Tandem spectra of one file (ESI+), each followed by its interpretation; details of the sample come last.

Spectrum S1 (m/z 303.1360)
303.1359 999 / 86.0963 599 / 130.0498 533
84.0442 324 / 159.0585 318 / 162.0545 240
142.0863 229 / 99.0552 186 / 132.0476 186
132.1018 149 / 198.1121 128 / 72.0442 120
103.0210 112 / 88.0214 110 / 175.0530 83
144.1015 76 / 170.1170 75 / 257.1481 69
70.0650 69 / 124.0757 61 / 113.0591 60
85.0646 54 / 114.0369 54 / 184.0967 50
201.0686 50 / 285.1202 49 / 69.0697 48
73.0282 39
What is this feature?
Ion formula probably C13H23N2O4S+. A better scan would help confirm this. Confidence 0.84. tR 4.1 min.
Annotated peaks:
  m/z 303.1359 C13H23N2O4S+ (precursor)
  m/z 201.0686 C8H13N2O2S+
  m/z 198.1121 C10H16NO3+
  m/z 184.0967 C9H14NO3+
  m/z 175.0530 C6H11N2O2S+
  m/z 170.1170 C9H16NO2+
  m/z 162.0545 C9H8NO2+
  m/z 159.0585 C6H11N2OS+
  m/z 144.1015 C7H14NO2+
  m/z 142.0863 C7H12NO2+
  m/z 132.1018 C6H14NO2+
  m/z 132.0476 C5H10NOS+
  m/z 130.0498 C5H8NO3+
  m/z 124.0757 C7H10NO+
  m/z 114.0369 C5H8NS+
  m/z 113.0591 C6H9O2+
  m/z 103.0210 C4H7OS+
  m/z 99.0552 C4H7N2O+
  m/z 88.0214 C3H6NS+
  m/z 86.0963 C5H12N+
  m/z 85.0646 C5H9O+
  m/z 84.0442 C4H6NO+
  m/z 73.0282 C3H5O2+
  m/z 72.0442 C3H6NO+
  m/z 70.0650 C4H8N+
  m/z 69.0697 C5H9+

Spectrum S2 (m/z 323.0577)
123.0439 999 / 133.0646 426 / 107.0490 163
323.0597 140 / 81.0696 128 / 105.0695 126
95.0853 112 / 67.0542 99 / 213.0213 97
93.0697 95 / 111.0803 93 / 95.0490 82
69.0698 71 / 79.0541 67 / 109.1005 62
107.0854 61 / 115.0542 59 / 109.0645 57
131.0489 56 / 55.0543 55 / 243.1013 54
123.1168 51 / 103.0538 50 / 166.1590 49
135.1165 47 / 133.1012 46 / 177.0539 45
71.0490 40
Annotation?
Ion formula probably C15H15O6S+. This ion alone may not settle the call. Confidence 0.65. tR 4.8 min.
Annotated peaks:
  m/z 323.0597 C15H15O6S+ (precursor)
  m/z 243.1013 C15H15O3+ (loss of SO3)
  m/z 213.0213 C9H9O4S+
  m/z 177.0539 C10H9O3+
  m/z 133.0646 C9H9O+
  m/z 131.0489 C9H7O+
  m/z 123.0439 C7H7O2+
  m/z 115.0542 C9H7+
  m/z 111.0803 C7H11O+
  m/z 109.0645 C7H9O+
  m/z 107.0854 C8H11+
  m/z 107.0490 C7H7O+
  m/z 105.0695 C8H9+
  m/z 103.0538 C8H7+
  m/z 95.0853 C7H11+
  m/z 95.0490 C6H7O+
  m/z 93.0697 C7H9+
  m/z 81.0696 C6H9+
  m/z 79.0541 C6H7+
  m/z 71.0490 C4H7O+
  m/z 69.0698 C5H9+
  m/z 67.0542 C5H7+
  m/z 55.0543 C4H7+

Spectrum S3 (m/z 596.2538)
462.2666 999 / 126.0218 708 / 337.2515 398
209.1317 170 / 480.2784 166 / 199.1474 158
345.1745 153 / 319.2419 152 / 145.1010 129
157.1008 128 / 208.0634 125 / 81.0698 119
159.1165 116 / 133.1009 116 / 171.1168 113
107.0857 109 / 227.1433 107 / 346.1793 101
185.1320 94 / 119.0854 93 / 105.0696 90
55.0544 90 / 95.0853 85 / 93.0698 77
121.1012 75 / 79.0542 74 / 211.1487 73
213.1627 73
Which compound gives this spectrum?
Ion formula probably C26H46NO10S2+. Likely class: Steroids and steroid derivatives. Confidence 0.90. tR 4.9 min.
Annotated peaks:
  m/z 480.2784 C22H42NO10+
  m/z 345.1745 C13H29O10+
  m/z 337.2515 C24H33O+
  m/z 319.2419 C24H31+
  m/z 227.1433 C16H19O+
  m/z 213.1627 C16H21+
  m/z 211.1487 C16H19+
  m/z 209.1317 C16H17+
  m/z 208.0634 C7H14NO4S+
  m/z 199.1474 C15H19+
  m/z 185.1320 C14H17+
  m/z 171.1168 C13H15+
  m/z 159.1165 C12H15+
  m/z 157.1008 C12H13+
  m/z 145.1010 C11H13+
  m/z 133.1009 C10H13+
  m/z 126.0218 C2H8NO3S+
  m/z 121.1012 C9H13+
  m/z 119.0854 C9H11+
  m/z 107.0857 C8H11+
  m/z 105.0696 C8H9+
  m/z 95.0853 C7H11+
  m/z 93.0698 C7H9+
  m/z 81.0698 C6H9+
  m/z 79.0542 C6H7+
  m/z 55.0544 C4H7+

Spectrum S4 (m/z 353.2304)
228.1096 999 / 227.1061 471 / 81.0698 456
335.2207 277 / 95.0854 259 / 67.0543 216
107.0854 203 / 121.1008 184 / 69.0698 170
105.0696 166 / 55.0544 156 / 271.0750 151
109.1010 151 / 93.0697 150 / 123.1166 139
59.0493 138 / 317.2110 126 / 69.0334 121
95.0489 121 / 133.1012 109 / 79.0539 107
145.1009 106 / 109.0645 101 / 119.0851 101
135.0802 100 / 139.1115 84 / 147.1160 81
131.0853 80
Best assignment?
Likely formula C20H32O5 ([M+H]+, ion C20H33O5+). Confidence 0.83. tR 5.0 min.
Annotated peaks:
  m/z 335.2207 C20H31O4+ (loss of H2O)
  m/z 317.2110 C20H29O3+ (loss of 2 H2O)
  m/z 147.1160 C11H15+
  m/z 145.1009 C11H13+
  m/z 139.1115 C9H15O+
  m/z 135.0802 C9H11O+
  m/z 133.1012 C10H13+
  m/z 131.0853 C10H11+
  m/z 123.1166 C9H15+
  m/z 121.1008 C9H13+
  m/z 119.0851 C9H11+
  m/z 109.1010 C8H13+
  m/z 109.0645 C7H9O+
  m/z 107.0854 C8H11+
  m/z 105.0696 C8H9+
  m/z 95.0854 C7H11+
  m/z 95.0489 C6H7O+
  m/z 93.0697 C7H9+
  m/z 81.0698 C6H9+
  m/z 79.0539 C6H7+
  m/z 69.0698 C5H9+
  m/z 69.0334 C4H5O+
  m/z 67.0543 C5H7+
  m/z 59.0493 C3H7O+
  m/z 55.0544 C4H7+

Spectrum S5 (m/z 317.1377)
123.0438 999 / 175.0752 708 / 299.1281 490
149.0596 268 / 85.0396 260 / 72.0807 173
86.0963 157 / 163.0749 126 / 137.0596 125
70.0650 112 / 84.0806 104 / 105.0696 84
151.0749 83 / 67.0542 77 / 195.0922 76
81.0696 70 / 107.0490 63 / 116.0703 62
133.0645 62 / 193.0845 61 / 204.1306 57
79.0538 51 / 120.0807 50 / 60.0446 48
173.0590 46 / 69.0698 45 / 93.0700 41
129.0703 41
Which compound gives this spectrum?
Losses from the precursor: H2O to 299.1281. Small ions: 137.0596 C8H9O2+, 123.0438 C7H7O2+, 116.0703 C5H10NO2+, 107.0490 C7H7O+, 105.0696 C8H9+, 86.0963 C5H12N+, 85.0396 C3H5N2O+, 84.0806 C5H10N+, 81.0696 C6H9+, 79.0538 C6H7+, 72.0807 C4H10N+, 70.0650 C4H8N+, 67.0542 C5H7+. tR 3.8 min.

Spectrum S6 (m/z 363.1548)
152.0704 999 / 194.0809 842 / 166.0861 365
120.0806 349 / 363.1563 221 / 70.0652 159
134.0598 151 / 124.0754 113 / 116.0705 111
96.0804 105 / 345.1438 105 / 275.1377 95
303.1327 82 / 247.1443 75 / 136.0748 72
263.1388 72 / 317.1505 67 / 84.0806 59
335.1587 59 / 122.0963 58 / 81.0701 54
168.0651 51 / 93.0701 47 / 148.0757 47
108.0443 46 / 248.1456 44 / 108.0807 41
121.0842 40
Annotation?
Likely formula C18H22N2O6 ([M+H]+, ion C18H23N2O6+). Confidence 0.81. tR 4.2 min.
Annotated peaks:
  m/z 363.1563 C18H23N2O6+ (precursor)
  m/z 345.1438 C18H21N2O5+ (loss of H2O)
  m/z 335.1587 C17H23N2O5+ (loss of CO)
  m/z 303.1327 C16H19N2O4+ (loss of C2H4O2)
  m/z 275.1377 C15H19N2O3+ (loss of C3H4O3)
  m/z 263.1388 C14H19N2O3+
  m/z 247.1443 C14H19N2O2+
  m/z 194.0809 C10H12NO3+
  m/z 168.0651 C8H10NO3+
  m/z 166.0861 C9H12NO2+
  m/z 152.0704 C8H10NO2+
  m/z 148.0757 C9H10NO+
  m/z 136.0748 C8H10NO+
  m/z 134.0598 C8H8NO+
  m/z 124.0754 C7H10NO+
  m/z 122.0963 C8H12N+
  m/z 120.0806 C8H10N+
  m/z 116.0705 C5H10NO2+
  m/z 108.0807 C7H10N+
  m/z 108.0443 C6H6NO+
  m/z 96.0804 C6H10N+
  m/z 93.0701 C7H9+
  m/z 84.0806 C5H10N+
  m/z 81.0701 C6H9+
  m/z 70.0652 C4H8N+

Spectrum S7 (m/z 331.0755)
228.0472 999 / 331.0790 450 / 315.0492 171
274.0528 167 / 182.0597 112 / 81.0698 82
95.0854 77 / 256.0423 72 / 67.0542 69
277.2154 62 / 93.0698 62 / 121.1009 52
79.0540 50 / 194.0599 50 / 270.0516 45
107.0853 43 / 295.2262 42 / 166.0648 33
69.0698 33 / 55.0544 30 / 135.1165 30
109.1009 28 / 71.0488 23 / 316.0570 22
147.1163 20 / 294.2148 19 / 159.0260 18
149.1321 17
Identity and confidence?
Small ions: 121.1009 C9H13+, 95.0854 C7H11+, 93.0698 C7H9+, 81.0698 C6H9+, 79.0540 C6H7+, 67.0542 C5H7+. tR 5.2 min.

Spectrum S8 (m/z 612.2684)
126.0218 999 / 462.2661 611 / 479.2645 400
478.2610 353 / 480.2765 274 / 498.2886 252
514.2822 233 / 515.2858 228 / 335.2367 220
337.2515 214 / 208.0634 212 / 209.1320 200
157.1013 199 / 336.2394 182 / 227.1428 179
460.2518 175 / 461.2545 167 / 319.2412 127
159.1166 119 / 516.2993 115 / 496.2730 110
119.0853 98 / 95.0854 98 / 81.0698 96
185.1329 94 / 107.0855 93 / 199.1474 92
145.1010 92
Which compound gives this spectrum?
Likely formula C26H43NO10S2 ([M+NH4]+, ion C26H47N2O10S2+). The selected precursor is its M+1 isotope peak. Confidence 0.78. tR 4.8 min.

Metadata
Species: Mus musculus
Mass spectrometer: Q Exactive
Study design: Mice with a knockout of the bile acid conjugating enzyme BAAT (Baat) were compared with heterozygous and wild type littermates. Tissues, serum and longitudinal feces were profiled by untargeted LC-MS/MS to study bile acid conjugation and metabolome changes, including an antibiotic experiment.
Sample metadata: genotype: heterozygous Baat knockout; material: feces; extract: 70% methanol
Title: BAAT knockout mouse metabolome
Keywords: Mouse, bile acid, BAAT
